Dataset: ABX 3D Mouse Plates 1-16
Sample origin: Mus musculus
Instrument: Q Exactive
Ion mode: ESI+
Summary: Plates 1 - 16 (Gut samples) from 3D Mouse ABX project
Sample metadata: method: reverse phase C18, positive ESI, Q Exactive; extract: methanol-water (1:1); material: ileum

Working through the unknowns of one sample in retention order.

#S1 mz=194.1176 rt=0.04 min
194.118 999 <C11H16NO2+ precursor>
135.044 735 <C8H7O2+>
58.066 211 <C3H8N+>
188.925 27
136.048 26
107.049 24
What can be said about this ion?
[M]+ of C11H16NO2; best candidate, uncertain: (4-carboxyphenyl)methyl-trimethylazanium, C[N+](C)(C)Cc1ccc(C(=O)O)cc1. Confidence 0.58.
Candidates for C11H16NO2 [M]+, with the chance of each: (4-carboxyphenyl)methyl-trimethylazanium, C[N+](C)(C)Cc1ccc(C(=O)O)cc1 0.58; (3-carboxyphenyl)methyl-trimethylazanium, C[N+](C)(C)Cc1cccc(C(=O)O)c1 0.06; not listed 0.36

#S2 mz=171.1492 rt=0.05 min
89.071 999 <C3H9N2O+>
171.149 988 <C9H19N2O+ precursor>
72.045 645 <C3H6NO+>
148.977 227
83.086 183 <C6H11+>
130.967 86
55.055 60 <C4H7+>
125.961 34
107.950 30
93.058 21
92.049 21
Which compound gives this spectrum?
Likely formula C9H18N2O ([M+H]+, ion C9H19N2O+). Confidence 0.89.
Candidates for C9H18N2O [M+H]+, with the chance of each: 3-Cyclohexyl-1,1-dimethylurea, CN(C)C(=O)NC1CCCCC1 0.28; not listed 0.72

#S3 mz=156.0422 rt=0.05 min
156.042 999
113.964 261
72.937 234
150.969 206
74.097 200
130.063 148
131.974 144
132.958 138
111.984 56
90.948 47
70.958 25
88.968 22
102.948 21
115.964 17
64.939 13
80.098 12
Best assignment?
Likely inorganic or metal-containing ion. This scan alone may not settle the call. Confidence 0.78.

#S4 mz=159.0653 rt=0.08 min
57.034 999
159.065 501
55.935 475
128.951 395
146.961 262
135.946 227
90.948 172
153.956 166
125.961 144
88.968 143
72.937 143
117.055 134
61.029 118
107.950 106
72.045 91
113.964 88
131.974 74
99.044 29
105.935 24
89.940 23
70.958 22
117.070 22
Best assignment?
Tentative composition C7H11O4+. Possibly formed in the source.

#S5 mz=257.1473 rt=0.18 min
84.081 999 <C5H10N+>
129.102 791
110.071 573
140.068 305 <C5H11NNaO2+>
130.086 274 <C6H12NO2+>
84.045 208 <C4H6NO+>
147.113 136 <C6H15N2O2+>
156.077 86
240.135 72
83.061 69 <C4H7N2+>
157.098 64 <C7H13N2O2+>
222.124 55
102.055 35
129.066 33
239.114 25
101.107 22
195.112 22
Which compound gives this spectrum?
Tentative composition C10H22N2NaO4+. Confidence 0.52.
Candidates for C5H11NO2 [2M+Na]+, with the chance of each: VALINE, CC(C)C(N)C(=O)O 0.30; not listed 0.70

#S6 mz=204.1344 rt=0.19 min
84.081 999 <C5H10N+>
129.102 608
130.086 375 <C6H12NO2+>
147.113 200 <C6H15N2O2+>
204.134 166 <C8H18N3O3+ precursor>
187.108 113 <C8H15N2O3+>
141.102 70 <C7H13N2O+>
186.124 49 <C8H16N3O2+>
101.107 40
110.071 35
84.044 32
85.084 31
182.944 31
169.098 30
193.988 26
126.055 26
183.952 24
112.112 24
138.055 22
129.139 22
What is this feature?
[M+H]+ of C8H17N3O3; a weak lead is GK dipeptide, NCCCCC(NC(=O)CN)C(=O)O or something close to it. Confidence 0.51.
Candidates for C8H17N3O3 [M+H]+, with the chance of each: GK dipeptide, NCCCCC(NC(=O)CN)C(=O)O 0.51; lysylglycine, NCCCCC(N)C(=O)NCC(=O)O 0.10; not listed 0.39

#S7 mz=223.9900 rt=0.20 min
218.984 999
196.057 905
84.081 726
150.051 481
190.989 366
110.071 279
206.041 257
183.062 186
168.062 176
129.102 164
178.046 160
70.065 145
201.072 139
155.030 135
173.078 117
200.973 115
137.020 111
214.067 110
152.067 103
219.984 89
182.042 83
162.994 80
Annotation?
No confident formula. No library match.

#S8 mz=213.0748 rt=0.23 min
110.071 999 <C5H8N3+>
70.065 247 <C4H8N+>
156.077 201 <C6H10N3O2+>
84.081 178 <C5H10N+>
84.045 122 <C4H6NO+>
86.096 118 <C5H12N+>
196.048 111 <C6H11KN3O2+>
72.081 86 <C4H10N+>
195.087 75
167.093 64
156.975 64
213.075 60 <C6H14KN4O2+ precursor>
122.071 57 <C6H8N3+>
182.990 53
174.985 42
125.000 40 <C4H6KO2+>
175.119 39
178.061 39
129.102 38
83.060 38
150.066 31
201.001 30
Best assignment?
[M+K]+ of C6H14N4O2; a weak lead is Arginine, NC(N)=NCCCC(N)C(=O)O or something close to it. Likely class: Carboxylic acids and derivatives. Confidence 0.58.
Candidates for C6H14N4O2 [M+K]+, with the chance of each: Arginine, NC(N)=NCCCC(N)C(=O)O 0.34; not listed 0.66

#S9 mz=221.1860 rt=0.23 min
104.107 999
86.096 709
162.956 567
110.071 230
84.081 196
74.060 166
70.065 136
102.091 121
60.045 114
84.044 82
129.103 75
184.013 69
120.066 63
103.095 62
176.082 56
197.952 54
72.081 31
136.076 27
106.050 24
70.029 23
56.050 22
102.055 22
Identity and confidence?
Small ions: 120.066 C4H10NO3+, 104.107 C5H14NO+, 102.091 C5H12NO+, 86.096 C5H12N+, 74.060 C3H8NO+, 60.045 C2H6NO+. Possible markers: 104.107 (choline), 86.096 (leucine or isoleucine immonium). No confident formula. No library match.

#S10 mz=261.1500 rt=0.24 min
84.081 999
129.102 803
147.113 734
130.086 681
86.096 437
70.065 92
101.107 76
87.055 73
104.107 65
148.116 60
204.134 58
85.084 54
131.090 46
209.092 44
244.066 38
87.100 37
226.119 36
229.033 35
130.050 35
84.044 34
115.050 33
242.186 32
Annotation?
No confident formula. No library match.

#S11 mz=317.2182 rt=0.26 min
169.986 999
147.113 783 <C6H15N2O2+>
84.081 763 <C5H10N+>
129.102 757
143.118 757 <C7H15N2O+>
130.086 680 <C6H12NO2+>
86.096 484 <C5H12N+>
317.218 484 <C14H29N4O4+ precursor>
70.065 236 <C4H8N+>
204.134 215 <C8H18N3O3+>
72.081 140 <C4H10N+>
299.070 97
171.113 96 <C8H15N2O2+>
253.067 67
75.055 57 <C2H7N2O+>
84.044 55 <C4H6NO+>
186.124 55 <C8H16N3O2+>
101.107 52 <C5H13N2+>
207.062 47
189.018 46
271.076 46
203.034 44
What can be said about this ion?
The ion is C14H29N4O4+. Likely class: Polypeptides. Confidence 1.00.

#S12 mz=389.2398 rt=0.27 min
129.102 999
84.081 808 <C5H10N+>
147.113 774 <C6H15N2O2+>
86.096 656 <C5H12N+>
130.086 630 <C6H12NO2+>
215.139 232 <C10H19N2O3+>
70.065 156 <C4H8N+>
175.119 155 <C6H15N4O2+>
258.144 153 <C11H20N3O4+>
371.230 139 <C17H31N4O5+>
72.081 135 <C4H10N+>
84.044 126 <C4H6NO+>
197.128 116 <C10H17N2O2+>
102.055 112 <C4H8NO2+>
101.071 105 <C4H9N2O+>
196.144 98 <C10H18N3O+>
129.066 90 <C5H9N2O2+>
276.154 89 <C11H22N3O5+>
209.092 75 <C10H13N2O3+>
110.071 71 <C5H8N3+>
240.134 68 <C11H18N3O3+>
101.107 57 <C5H13N2+>
What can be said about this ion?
[M+H]+ of C17H32N4O6; a weak lead is glutamylleucyllysine, CC(C)CC(NC(=O)C(N)CCC(=O)O)C(=O)NC(CCCCN)C(=O)O or something close to it. Confidence 0.52.
Candidates for C17H32N4O6 [M+H]+, with the chance of each: glutamylleucyllysine, CC(C)CC(NC(=O)C(N)CCC(=O)O)C(=O)NC(CCCCN)C(=O)O 0.21; leucylglutamyllysine, CC(C)CC(N)C(=O)NC(CCC(=O)O)C(=O)NC(CCCCN)C(=O)O 0.09; glutamylisoleucyllysine, CCC(C)C(NC(=O)C(N)CCC(=O)O)C(=O)NC(CCCCN)C(=O)O 0.06; IEK, CCC(C)C(N)C(=O)NC(CCC(=O)O)C(=O)NC(CCCCN)C(=O)O 0.04; not listed 0.60

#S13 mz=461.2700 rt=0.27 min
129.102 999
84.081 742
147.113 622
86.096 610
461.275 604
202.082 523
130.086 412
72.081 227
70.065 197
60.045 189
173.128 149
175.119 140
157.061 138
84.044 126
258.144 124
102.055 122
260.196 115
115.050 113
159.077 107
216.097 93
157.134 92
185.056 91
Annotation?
Small ions: 173.128 C8H17N2O2+, 159.077 C6H11N2O3+, 157.134 C8H17N2O+, 157.061 C6H9N2O3+, 147.113 C6H15N2O2+, 130.086 C6H12NO2+, 115.050 C4H7N2O2+, 102.055 C4H8NO2+, 86.096 C5H12N+, 84.081 C5H10N+, 84.044 C4H6NO+, 72.081 C4H10N+, 70.065 C4H8N+, 60.045 C2H6NO+. Possible markers: 86.096 (leucine or isoleucine immonium), 84.081 (lysine or pipecolate immonium), 70.065 (proline immonium). No confident formula. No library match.

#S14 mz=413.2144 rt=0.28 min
110.071 999 <C5H8N3+>
170.092 529 <C7H12N3O2+>
306.994 356
124.087 259 <C6H10N3+>
288.983 238
267.109 209 <C11H15N4O4+>
413.218 178 <C17H29N6O6+ precursor>
86.096 145 <C5H12N+>
129.102 141
209.104 133 <C9H13N4O2+>
70.065 129 <C4H8N+>
156.077 125 <C6H10N3O2+>
84.081 110 <C5H10N+>
249.098 95 <C11H13N4O3+>
181.980 94
239.114 87 <C10H15N4O3+>
199.990 83
171.097 64
195.088 61 <C8H11N4O2+>
221.103 57 <C10H13N4O2+>
281.124 56 <C12H17N4O4+>
258.144 53 <C11H20N3O4+>
Identity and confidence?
Tentative composition C17H29N6O6+. Confidence 0.54.
Candidates for C17H28N6O6 [M+H]+, with the chance of each: histidylglutamyllysine, NCCCCC(NC(=O)C(CCC(=O)O)NC(=O)C(N)Cc1cnc[nH]1)C(=O)O 0.21; NCCCCC(NC(=O)C(Cc1cnc[nH]1)NC(=O)C(N)CCC(=O)O)C(=O)O 0.04; not listed 0.75

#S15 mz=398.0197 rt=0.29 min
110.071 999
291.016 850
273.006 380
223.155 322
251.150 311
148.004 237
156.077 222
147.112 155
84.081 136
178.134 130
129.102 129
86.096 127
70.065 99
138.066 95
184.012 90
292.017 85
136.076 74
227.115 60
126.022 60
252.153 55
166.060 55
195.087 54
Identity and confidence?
Small ions: 156.077 C6H10N3O2+, 147.112 C6H15N2O2+, 138.066 C6H8N3O+, 136.076 C8H10NO+, 110.071 C5H8N3+, 86.096 C5H12N+, 84.081 C5H10N+, 70.065 C4H8N+. Possible markers: 110.071 (histidine immonium). No confident formula. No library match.

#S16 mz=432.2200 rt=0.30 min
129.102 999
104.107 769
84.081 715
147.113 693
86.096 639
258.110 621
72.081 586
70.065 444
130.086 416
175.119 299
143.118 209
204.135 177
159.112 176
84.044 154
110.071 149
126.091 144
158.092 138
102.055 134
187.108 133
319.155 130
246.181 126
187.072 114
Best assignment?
Small ions: 159.112 C7H15N2O2+, 158.092 C6H12N3O2+, 147.113 C6H15N2O2+, 143.118 C7H15N2O+, 130.086 C6H12NO2+, 126.091 C7H12NO+, 110.071 C5H8N3+, 104.107 C5H14NO+, 102.055 C4H8NO2+, 86.096 C5H12N+, 84.081 C5H10N+, 84.044 C4H6NO+, 72.081 C4H10N+, 70.065 C4H8N+. Possible markers: 104.107 (choline), 86.096 (leucine or isoleucine immonium), 84.081 (lysine or pipecolate immonium). Tentative formulas, best first: C16H30N7O7+ (score 0.08, explains 97%). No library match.

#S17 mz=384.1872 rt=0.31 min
110.071 999 <C5H8N3+>
156.077 167 <C6H10N3O2+>
70.065 118 <C4H8N+>
86.096 72 <C5H12N+>
291.016 72
251.150 65 <C12H19N4O2+>
270.058 64
384.190 64 <C16H26N5O6+ precursor>
223.155 63 <C11H19N4O+>
84.081 59 <C5H10N+>
267.107 58
175.118 56 <C6H15N4O2+>
239.114 55 <C10H15N4O3+>
72.081 47 <C4H10N+>
249.098 43 <C11H13N4O3+>
111.075 41
136.076 41 <C8H10NO+>
252.109 40 <C10H14N5O3+>
237.135 40
129.102 40
138.066 39
178.134 38
Best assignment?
[M+H]+ of C16H25N5O6; a weak lead is CC(C)CC(NC(=O)C(Cc1cnc[nH]1)NC(=O)C(N)CC(=O)O)C(=O)O or something close to it. Likely class: Polypeptides. Confidence 0.52.

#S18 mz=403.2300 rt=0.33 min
175.119 999 <C6H15N4O2+>
129.102 859
72.081 693 <C4H10N+>
86.096 620 <C5H12N+>
403.228 599 <C16H31N6O6+ precursor>
288.203 599 <C12H26N5O3+>
84.081 540 <C5H10N+>
70.065 538 <C4H8N+>
147.113 480 <C6H15N2O2+>
201.123 373 <C9H17N2O3+>
158.092 299 <C6H12N3O2+>
130.086 287 <C6H12NO2+>
116.070 218 <C5H10NO2+>
60.056 197
157.097 158 <C7H13N2O2+>
246.181 155 <C11H24N3O3+>
115.087 147 <C5H11N2O+>
84.045 132 <C4H6NO+>
112.087 129 <C5H10N3+>
218.150 104 <C9H20N3O3+>
110.071 93 <C5H8N3+>
187.108 92 <C8H15N2O3+>
Annotation?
Likely formula C16H30N6O6 ([M+H]+, ion C16H31N6O6+). Likely class: Polypeptides. Confidence 1.00.
Candidates for C16H30N6O6 [M+H]+, with the chance of each: aspartylleucylarginine, CC(C)CC(NC(=O)C(N)CC(=O)O)C(=O)NC(CCCN=C(N)N)C(=O)O 0.30; Asp-Ile-Arg, CCC(C)C(NC(=O)C(N)CC(=O)O)C(=O)NC(CCCN=C(N)N)C(=O)O 0.25; not listed 0.45

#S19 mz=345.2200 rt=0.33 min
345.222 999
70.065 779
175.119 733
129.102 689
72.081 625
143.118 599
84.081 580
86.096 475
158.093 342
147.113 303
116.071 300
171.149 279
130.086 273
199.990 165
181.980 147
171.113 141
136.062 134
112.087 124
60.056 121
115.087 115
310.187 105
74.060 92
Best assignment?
Small ions: 171.149 C9H19N2O+, 171.113 C8H15N2O2+, 147.113 C6H15N2O2+, 143.118 C7H15N2O+, 136.062 C5H6N5+, 116.071 C5H10NO2+, 115.087 C5H11N2O+, 112.087 C5H10N3+, 86.096 C5H12N+, 84.081 C5H10N+, 74.060 C3H8NO+, 72.081 C4H10N+, 70.065 C4H8N+. Possible markers: 136.062 (protonated adenine), 86.096 (leucine or isoleucine immonium), 84.081 (lysine or pipecolate immonium). No confident formula. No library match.

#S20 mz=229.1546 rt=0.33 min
229.155 999 <C11H21N2O3+ precursor>
72.081 283 <C4H10N+>
142.086 177 <C7H12NO2+>
70.065 161 <C4H8N+ pyrrolinium (proline/pyrrolidine immonium)>
84.044 80 <C4H6NO+>
183.113 78 <C9H15N2O2+>
86.096 75 <C5H12N+>
127.032 54
60.081 53 <C3H10N+ protonated trimethylamine>
84.081 45 <C5H10N+>
118.086 44 <C5H12NO2+>
102.055 38 <C4H8NO2+>
129.102 36
124.076 24 <C7H10NO+>
186.106 23
201.124 23 <C9H17N2O3+>
172.952 21
58.066 19 <C3H8N+>
83.061 19 <C4H7N2+>
100.075 19 <C5H10NO+>
114.055 18 <C5H8NO2+>
110.071 17
Which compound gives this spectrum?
[M]+ of C11H21N2O3, probably Tmap, CC(C(=O)N1CCCC1C(=O)[O-])[N+](C)(C)C. Likely class: Carboxylic acids and derivatives. Confidence 0.72.
Candidates for C11H20N2O3 [M]+, with the chance of each: Tmap, CC(C(=O)N1CCCC1C(=O)[O-])[N+](C)(C)C 0.72; not listed 0.28

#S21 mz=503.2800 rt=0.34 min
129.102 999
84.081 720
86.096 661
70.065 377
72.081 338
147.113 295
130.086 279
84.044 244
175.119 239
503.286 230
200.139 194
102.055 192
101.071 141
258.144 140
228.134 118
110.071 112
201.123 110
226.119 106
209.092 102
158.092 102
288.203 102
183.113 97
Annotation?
Small ions: 158.092 C6H12N3O2+, 147.113 C6H15N2O2+, 130.086 C6H12NO2+, 110.071 C5H8N3+, 102.055 C4H8NO2+, 101.071 C4H9N2O+, 86.096 C5H12N+, 84.081 C5H10N+, 84.044 C4H6NO+, 72.081 C4H10N+, 70.065 C4H8N+. Possible markers: 86.096 (leucine or isoleucine immonium), 84.081 (lysine or pipecolate immonium), 84.044 (glutamate or glutamine fragment). No confident formula. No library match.

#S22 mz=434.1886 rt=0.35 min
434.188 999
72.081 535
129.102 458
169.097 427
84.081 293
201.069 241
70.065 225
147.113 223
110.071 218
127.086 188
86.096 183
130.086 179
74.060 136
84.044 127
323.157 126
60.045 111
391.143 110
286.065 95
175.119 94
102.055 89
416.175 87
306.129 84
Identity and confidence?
Small ions: 169.097 C8H13N2O2+, 147.113 C6H15N2O2+, 130.086 C6H12NO2+, 127.086 C6H11N2O+, 110.071 C5H8N3+, 102.055 C4H8NO2+, 86.096 C5H12N+, 84.081 C5H10N+, 84.044 C4H6NO+, 74.060 C3H8NO+, 72.081 C4H10N+, 70.065 C4H8N+, 60.045 C2H6NO+. Possible markers: 110.071 (histidine immonium), 86.096 (leucine or isoleucine immonium), 84.081 (lysine or pipecolate immonium). Tentative formulas, best first: C25H28N3O2S+ (score 0.26, explains 89%). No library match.
